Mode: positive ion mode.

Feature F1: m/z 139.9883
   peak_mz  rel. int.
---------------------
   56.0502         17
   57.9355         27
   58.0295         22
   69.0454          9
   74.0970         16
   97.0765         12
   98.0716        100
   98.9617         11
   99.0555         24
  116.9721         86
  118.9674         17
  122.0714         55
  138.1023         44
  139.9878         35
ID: Formula: undetermined. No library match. Elutes at 4.2 min.

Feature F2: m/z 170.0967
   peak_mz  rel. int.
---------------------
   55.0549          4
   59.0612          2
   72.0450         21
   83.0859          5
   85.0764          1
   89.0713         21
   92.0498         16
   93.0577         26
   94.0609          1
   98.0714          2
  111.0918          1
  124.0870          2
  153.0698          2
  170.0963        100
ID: The ion is C12H12N+. Elutes at 4.2 min.

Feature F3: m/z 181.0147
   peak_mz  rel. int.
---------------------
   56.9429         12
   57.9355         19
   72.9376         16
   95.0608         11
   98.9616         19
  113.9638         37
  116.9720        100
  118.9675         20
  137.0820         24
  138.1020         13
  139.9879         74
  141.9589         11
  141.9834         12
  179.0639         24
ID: Reads as inorganic or metal-containing ion. A better scan would help confirm this. Elutes at 4.2 min.

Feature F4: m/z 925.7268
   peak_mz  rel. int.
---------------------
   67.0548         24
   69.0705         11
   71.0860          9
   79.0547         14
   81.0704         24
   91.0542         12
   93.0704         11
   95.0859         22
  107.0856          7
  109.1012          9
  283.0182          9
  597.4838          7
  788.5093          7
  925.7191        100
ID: By mass alone: 109.1012 C8H13+, 107.0856 C8H11+, 95.0859 C7H11+, 93.0704 C7H9+, 91.0542 C7H7+, 81.0704 C6H9+, 79.0547 C6H7+, 71.0860 C5H11+, 69.0705 C5H9+, 67.0548 C5H7+. Formula: undetermined. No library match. Elutes at 4.2 min.

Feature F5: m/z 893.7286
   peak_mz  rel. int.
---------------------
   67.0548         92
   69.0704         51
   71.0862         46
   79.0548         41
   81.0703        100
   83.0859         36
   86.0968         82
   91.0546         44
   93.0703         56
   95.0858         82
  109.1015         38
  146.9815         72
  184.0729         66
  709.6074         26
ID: By mass alone: 109.1015 C8H13+, 95.0858 C7H11+, 93.0703 C7H9+, 91.0546 C7H7+, 86.0968 C5H12N+, 83.0859 C6H11+, 81.0703 C6H9+, 79.0548 C6H7+, 69.0704 C5H9+, 67.0548 C5H7+. Formula: undetermined. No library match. Elutes at 4.3 min.

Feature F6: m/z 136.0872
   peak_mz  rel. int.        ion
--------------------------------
   54.0345         13   C3H4N+
   56.0502         19   C3H6N+
   68.0500         17   C4H6N+
   69.0453         12  C3H5N2+
   95.0609         37  C5H7N2+
   96.0560         19  C4H6N3+
   96.0686         19
  108.0562         12  C5H6N3+
  108.0810         63
  109.0764         37  C6H9N2+
  119.0355         25
  119.0603         13  C7H7N2+
  134.0713         26
  136.0864        100 C7H10N3+ precursor
ID: The ion is C7H10N3+. Elutes at 4.3 min.

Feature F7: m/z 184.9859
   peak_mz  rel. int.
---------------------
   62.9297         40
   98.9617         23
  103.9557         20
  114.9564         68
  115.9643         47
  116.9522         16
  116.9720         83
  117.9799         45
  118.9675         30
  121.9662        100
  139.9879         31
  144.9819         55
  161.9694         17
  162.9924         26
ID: Reads as inorganic or metal-containing ion. Elutes at 4.3 min.

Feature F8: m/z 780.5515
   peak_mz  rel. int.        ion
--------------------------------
   57.0706         10    C4H9+
   60.0815         19  C3H10N+
   67.0548         13    C5H7+
   71.0736         10
   73.0290         11  C3H5O2+
   81.0704         14    C6H9+
   86.0969         46  C5H12N+
   95.0859         12   C7H11+
  104.1073        100 C5H14NO+
  124.9999         11
  132.1019         17 C6H14NO2+
  146.9817         38 C2H5NaO4P+
  184.0732         46
  597.4846         15
ID: Likely the lipid PC 34:2 (C42H80NO8P, [M+Na]+). This ion alone may not settle the call. Elutes at 4.4 min.

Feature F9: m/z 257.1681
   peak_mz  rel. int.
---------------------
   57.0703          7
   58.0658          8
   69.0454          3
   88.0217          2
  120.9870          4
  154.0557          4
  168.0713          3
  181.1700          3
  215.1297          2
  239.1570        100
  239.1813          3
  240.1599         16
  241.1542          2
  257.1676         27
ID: Ion formula probably C13H25N2OS+. Elutes at 4.4 min.

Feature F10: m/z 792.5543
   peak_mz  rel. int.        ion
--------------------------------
   57.0706         43    C4H9+
   67.0549         51    C5H7+
   71.0862         29   C5H11+
   79.0548         33    C6H7+
   81.0704         40    C6H9+
   91.0546         52    C7H7+
   93.0703         30    C7H9+
   95.0859         40   C7H11+
  105.0702         23    C8H9+
  120.9663         50
  164.0082         49
  184.0732         35 C5H15NO4P+
  651.5332        100
  652.5370         45
ID: The ion is C45H79NO8P+. Likely class: Glycerophospholipids. Elutes at 4.4 min.

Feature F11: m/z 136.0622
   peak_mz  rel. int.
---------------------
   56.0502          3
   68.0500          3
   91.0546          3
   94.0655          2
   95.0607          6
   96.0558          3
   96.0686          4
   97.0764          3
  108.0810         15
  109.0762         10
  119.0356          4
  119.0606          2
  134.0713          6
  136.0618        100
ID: The ion is C5H6N5+. Elutes at 4.5 min.

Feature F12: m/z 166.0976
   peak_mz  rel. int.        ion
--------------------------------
   59.0611         11  C2H7N2+
   83.0608         61  C4H7N2+
   97.0763          9  C5H9N2+
  107.0606         14  C6H7N2+
  109.0761         11  C6H9N2+
  122.0714          8  C6H8N3+
  123.0917         11 C7H11N2+
  124.0870        100 C6H10N3+
  125.0712         10 C6H9N2O+
  125.0821         49
  148.0867         36 C8H10N3+
  164.1182         10
  164.1430         17
  166.0972         36 C8H12N3O+ precursor
ID: Likely formula C8H11N3O ([M+H]+, ion C8H12N3O+). Elutes at 4.5 min.
Structure candidates for C8H11N3O [M+H]+, most likely first: N-(2,5-dimethylpyrimidin-4-yl)acetamide, CC(=O)Nc1nc(C)ncc1C (in silico) 9%; CC(=O)Nc1cnc(C)nc1C (in silico) 4%; CC(=O)Nc1nc(C)cnc1C (in silico) 4%; not listed 83%

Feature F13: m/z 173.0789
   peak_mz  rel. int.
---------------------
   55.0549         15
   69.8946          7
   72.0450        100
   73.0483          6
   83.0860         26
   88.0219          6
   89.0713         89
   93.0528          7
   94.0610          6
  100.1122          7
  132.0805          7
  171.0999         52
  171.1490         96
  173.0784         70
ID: Formula: undetermined. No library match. Elutes at 4.6 min.

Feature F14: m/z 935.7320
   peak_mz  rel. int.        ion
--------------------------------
   67.0548         26    C5H7+
   69.0704         15    C5H9+
   74.0968          8
   79.0548         14    C6H7+
   81.0704         30    C6H9+
   83.0858         10   C6H11+
   91.0547          8    C7H7+
   93.0703         11    C7H9+
   95.0859         22   C7H11+
  109.1013         12   C8H13+
  283.0182         35
  286.9897         40
  333.2032         11 C18H30NaO4+
  935.7289        100 C57H100NaO8+ precursor
ID: Ion formula probably C57H100NaO8+. Elutes at 4.6 min.

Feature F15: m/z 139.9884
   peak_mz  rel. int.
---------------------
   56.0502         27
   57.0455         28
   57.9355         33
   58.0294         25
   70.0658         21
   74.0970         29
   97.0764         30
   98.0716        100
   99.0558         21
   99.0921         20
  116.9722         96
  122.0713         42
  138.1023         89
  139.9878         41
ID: Formula: undetermined. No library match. Elutes at 4.6 min.

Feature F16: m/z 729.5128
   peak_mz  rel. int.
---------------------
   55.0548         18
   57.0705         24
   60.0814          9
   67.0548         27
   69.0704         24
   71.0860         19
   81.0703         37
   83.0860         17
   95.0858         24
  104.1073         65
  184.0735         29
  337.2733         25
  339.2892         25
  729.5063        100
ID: By mass alone: 104.1073 C5H14NO+, 95.0858 C7H11+, 83.0860 C6H11+, 81.0703 C6H9+, 71.0860 C5H11+, 69.0704 C5H9+, 67.0548 C5H7+, 60.0814 C3H10N+, 57.0705 C4H9+, 55.0548 C4H7+. Formula: undetermined. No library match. Elutes at 4.7 min.

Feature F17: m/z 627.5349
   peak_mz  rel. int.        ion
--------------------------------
   55.0550         35    C4H7+
   57.0706         83    C4H9+
   67.0548         91    C5H7+
   71.0861         58   C5H11+
   79.0547         56    C6H7+
   81.0704         71    C6H9+
   85.1016         32   C6H13+
   91.0546         93    C7H7+
   93.0702         44    C7H9+
   95.0859         69   C7H11+
  105.0701         49    C8H9+
  119.0856         37   C9H11+
  341.3044        100 C21H41O3+
  627.5325         71 C41H71O4+ precursor
ID: Ion formula probably C41H71O4+. Elutes at 4.7 min.

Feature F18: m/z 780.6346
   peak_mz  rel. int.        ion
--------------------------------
   57.0706          4    C4H9+
   60.0815         18  C3H10N+
   67.0549          6    C5H7+
   71.0736          4
   73.0290         12  C3H5O2+
   81.0704          6    C6H9+
   86.0969         18  C5H12N+
   95.0859          6   C7H11+
  104.1073        100 C5H14NO+
  132.1020         16 C6H14NO2+
  146.9817         10
  184.0732          8
  597.4860          5
  780.6419         13 C46H86NO8+ precursor
ID: Likely formula C46H86NO8 ([M]+, ion C46H86NO8+). Likely class: Glycerolipids. Elutes at 4.7 min.

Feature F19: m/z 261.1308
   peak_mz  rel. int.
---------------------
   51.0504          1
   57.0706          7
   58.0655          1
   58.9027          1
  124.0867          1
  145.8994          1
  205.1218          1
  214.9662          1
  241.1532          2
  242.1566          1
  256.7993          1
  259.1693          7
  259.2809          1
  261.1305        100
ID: By mass alone: 124.0867 C6H10N3+, 58.0655 C3H8N+. Formula: undetermined. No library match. Elutes at 4.7 min.

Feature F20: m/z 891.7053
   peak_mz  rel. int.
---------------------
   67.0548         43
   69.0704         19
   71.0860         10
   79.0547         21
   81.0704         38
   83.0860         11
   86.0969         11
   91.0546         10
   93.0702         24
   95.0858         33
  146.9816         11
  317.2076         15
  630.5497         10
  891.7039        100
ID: By mass alone: 95.0858 C7H11+, 93.0702 C7H9+, 91.0546 C7H7+, 86.0969 C5H12N+, 83.0860 C6H11+, 81.0704 C6H9+, 79.0547 C6H7+, 71.0860 C5H11+, 69.0704 C5H9+, 67.0548 C5H7+. Formula: undetermined. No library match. Elutes at 4.7 min.

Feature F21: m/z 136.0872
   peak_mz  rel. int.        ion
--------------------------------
   56.0502         22   C3H6N+
   68.0501         23   C4H6N+
   69.0453         12  C3H5N2+
   93.0451         13  C5H5N2+
   95.0607         49  C5H7N2+
   96.0560         16  C4H6N3+
   96.0687         23
   97.0766         13  C5H9N2+
  108.0810         52
  109.0764         46  C6H9N2+
  110.0716         14  C5H8N3+
  119.0354         17
  134.0714         31
  136.0865        100 C7H10N3+ precursor
ID: The ion is C7H10N3+. Elutes at 4.7 min.

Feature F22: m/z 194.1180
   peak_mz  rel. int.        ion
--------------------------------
   58.0658         25   C3H8N+
  107.0494         16   C7H7O+
  109.0760         12
  110.0710         11
  111.0914          8
  112.0868          8
  121.0759         10
  124.0862          8
  135.0440         93  C8H7O2+
  135.0909         10
  136.0869         17
  151.0973         13
  192.1744          9
  194.1167        100 C11H16NO2+ precursor
ID: Likely formula C11H15NO2 ([M+H]+, ion C11H16NO2+). Elutes at 4.7 min.

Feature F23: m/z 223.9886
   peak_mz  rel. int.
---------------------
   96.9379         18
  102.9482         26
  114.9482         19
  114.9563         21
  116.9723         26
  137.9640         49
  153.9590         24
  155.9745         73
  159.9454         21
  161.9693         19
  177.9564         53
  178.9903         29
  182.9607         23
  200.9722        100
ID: Reads as inorganic or metal-containing ion. Elutes at 4.7 min.

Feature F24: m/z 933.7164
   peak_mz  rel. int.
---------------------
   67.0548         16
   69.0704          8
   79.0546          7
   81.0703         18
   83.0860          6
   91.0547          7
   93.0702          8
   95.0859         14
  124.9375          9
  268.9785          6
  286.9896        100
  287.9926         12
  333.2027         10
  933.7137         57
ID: Ion formula probably C57H98NaO8+. A better scan would help confirm this. Elutes at 4.7 min.

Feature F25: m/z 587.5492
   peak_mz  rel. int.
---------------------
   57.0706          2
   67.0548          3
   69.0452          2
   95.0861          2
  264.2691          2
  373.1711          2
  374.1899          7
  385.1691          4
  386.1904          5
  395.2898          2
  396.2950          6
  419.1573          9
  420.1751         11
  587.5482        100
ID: The ion is C36H72N2NaO2+. This ion alone may not settle the call. Elutes at 4.7 min.

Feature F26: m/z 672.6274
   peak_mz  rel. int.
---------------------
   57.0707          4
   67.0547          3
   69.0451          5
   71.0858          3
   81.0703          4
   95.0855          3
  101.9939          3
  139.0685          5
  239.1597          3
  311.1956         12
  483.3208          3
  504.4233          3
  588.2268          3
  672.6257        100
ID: Ion formula probably C42H83NNaO3+. A better scan would help confirm this. Elutes at 4.7 min.

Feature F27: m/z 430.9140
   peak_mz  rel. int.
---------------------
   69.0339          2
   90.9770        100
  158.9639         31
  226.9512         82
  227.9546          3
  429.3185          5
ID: Reads as inorganic or metal-containing ion. Elutes at 4.7 min.

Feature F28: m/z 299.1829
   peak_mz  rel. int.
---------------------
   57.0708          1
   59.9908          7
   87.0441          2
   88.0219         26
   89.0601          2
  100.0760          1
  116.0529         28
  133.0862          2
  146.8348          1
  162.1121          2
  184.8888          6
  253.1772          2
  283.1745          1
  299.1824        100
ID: By mass alone: 133.0862 C6H13O3+, 89.0601 C4H9O2+, 87.0441 C4H7O2+. Formula: undetermined. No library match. Elutes at 4.8 min.

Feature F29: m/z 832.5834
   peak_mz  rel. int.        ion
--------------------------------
   67.0548         13    C5H7+
   71.0736         11
   73.0473         11
   81.0704         11    C6H9+
   86.0968         73  C5H12N+
   95.0857         10   C7H11+
  124.9999         20
  146.9816         38 C2H5NaO4P+
  184.0732        100
  355.0698         10
  649.5154         32
  650.5239         10 C37H74NNaO4P+
  773.5032         20
  774.5091          8
ID: Ion formula probably C46H84NNaO8P+. Likely class: Glycerophospholipids. Elutes at 4.8 min.

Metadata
Instrument: Q Exactive Plus
Run type: standard
Method: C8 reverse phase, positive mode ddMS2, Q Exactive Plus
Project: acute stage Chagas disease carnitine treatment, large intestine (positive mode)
